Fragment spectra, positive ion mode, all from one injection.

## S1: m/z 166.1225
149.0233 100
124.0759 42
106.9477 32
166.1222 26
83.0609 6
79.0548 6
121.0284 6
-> Ion formula probably C10H16NO+. Some main peaks are unassigned, so the spectrum may be mixed. Eluted at 21.1 min.

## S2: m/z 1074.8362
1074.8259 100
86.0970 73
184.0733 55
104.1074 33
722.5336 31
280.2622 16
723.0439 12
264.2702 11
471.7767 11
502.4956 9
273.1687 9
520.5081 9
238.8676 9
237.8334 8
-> Low-mass fragments fit 104.1074 C5H14NO+, 86.0970 C5H12N+. Often a marker: 104.1074 (choline); isomers are possible. Formula: undetermined. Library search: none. Eluted at 13.4 min.

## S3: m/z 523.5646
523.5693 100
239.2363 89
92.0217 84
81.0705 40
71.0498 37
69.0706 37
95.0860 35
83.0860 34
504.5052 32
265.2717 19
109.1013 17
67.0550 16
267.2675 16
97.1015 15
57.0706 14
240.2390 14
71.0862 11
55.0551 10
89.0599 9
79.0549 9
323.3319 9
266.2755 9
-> Low-mass fragments fit 109.1013 C8H13+, 97.1015 C7H13+, 95.0860 C7H11+, 89.0599 C4H9O2+, 83.0860 C6H11+, 81.0705 C6H9+, 79.0549 C6H7+, 71.0862 C5H11+, 71.0498 C4H7O+, 69.0706 C5H9+, 57.0706 C4H9+. Formula: undetermined. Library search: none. Eluted at 13.4 min.

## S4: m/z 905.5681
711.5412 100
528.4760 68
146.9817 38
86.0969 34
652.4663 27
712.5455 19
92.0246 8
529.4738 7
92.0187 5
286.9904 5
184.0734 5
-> Low-mass fragments fit 92.0246 C4H2N3+, 86.0969 C5H12N+. Formula: undetermined. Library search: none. Eluted at 12.1 min.

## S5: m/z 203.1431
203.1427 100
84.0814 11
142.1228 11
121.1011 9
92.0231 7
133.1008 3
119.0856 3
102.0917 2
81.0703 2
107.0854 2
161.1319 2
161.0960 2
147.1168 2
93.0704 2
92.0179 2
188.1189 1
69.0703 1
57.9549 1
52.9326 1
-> Precursor loses C2H2O to 161.1319, C3H6 to 161.0960. Low-mass fragments fit 147.1168 C11H15+, 121.1011 C9H13+, 119.0856 C9H11+, 107.0854 C8H11+, 93.0704 C7H9+, 81.0703 C6H9+, 69.0703 C5H9+. Formula: undetermined. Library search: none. Eluted at 8.7 min.

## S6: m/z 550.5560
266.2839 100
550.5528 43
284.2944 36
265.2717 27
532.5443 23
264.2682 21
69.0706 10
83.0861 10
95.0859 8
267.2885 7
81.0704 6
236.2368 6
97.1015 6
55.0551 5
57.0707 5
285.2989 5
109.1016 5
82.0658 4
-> Composition C36H72NO2+; not identified further. Eluted at 15.5 min.

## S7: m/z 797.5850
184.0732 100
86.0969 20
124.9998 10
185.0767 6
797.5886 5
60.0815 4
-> Ion formula probably C45H83NO8P+. Eluted at 14.2 min.

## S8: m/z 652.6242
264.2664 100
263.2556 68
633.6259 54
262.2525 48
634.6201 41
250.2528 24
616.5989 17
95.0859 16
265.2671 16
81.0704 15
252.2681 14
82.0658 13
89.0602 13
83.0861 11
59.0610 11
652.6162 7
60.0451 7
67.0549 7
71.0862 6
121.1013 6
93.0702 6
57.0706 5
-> Ion formula probably C41H82NO4+. Eluted at 16.7 min.

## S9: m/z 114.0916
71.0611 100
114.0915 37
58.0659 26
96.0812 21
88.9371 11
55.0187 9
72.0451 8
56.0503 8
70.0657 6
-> Ion C6H12NO+, likely [M+H]+ of C6H11NO; structure open. Eluted at 12.4 min.

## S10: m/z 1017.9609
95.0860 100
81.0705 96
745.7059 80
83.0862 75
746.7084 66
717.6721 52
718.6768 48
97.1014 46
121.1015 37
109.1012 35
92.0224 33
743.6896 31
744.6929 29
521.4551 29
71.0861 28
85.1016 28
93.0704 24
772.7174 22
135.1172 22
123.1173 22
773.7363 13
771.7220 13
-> Ion formula probably C65H126NO6+. Eluted at 20.3 min.

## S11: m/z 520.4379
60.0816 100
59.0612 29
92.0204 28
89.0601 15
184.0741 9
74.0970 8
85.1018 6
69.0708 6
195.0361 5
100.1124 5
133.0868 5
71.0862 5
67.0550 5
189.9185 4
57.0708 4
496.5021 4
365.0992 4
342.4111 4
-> Low-mass fragments fit 100.1124 C6H14N+, 89.0601 C4H9O2+, 85.1018 C6H13+, 74.0970 C4H12N+. Often a marker: 89.0601 (polyethylene glycol unit); isomers are possible. Formula: undetermined. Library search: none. Eluted at 20.6 min.

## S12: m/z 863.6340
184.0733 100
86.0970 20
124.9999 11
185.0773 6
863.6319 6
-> A weak lead: PC 42:6, C50H88NO8P, [M+H]+. The selected precursor is its M+1 isotope peak. Estimated probability 0.67. Eluted at 14.7 min.

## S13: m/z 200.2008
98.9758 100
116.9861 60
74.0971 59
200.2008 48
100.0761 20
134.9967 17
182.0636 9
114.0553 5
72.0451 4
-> Ion C12H26NO+, likely [M+H]+ of C12H25NO; structure open. Eluted at 22.3 min.

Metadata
Species: Homo sapiens
MS platform: Q-Exactive MS
Study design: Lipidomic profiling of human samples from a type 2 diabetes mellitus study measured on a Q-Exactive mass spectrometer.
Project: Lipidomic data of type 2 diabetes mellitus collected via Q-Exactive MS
